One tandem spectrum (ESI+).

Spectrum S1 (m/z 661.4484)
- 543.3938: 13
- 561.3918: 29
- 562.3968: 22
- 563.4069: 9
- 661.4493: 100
Ion formula probably C35H65O11+. This ion alone may not settle the call. It comes off at 8.0 min.

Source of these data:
Organism listed for the study: Homo sapiens
Instrument: maXis
This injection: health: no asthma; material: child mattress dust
Data set: Mattress Dust
Keywords: asthma
Accession: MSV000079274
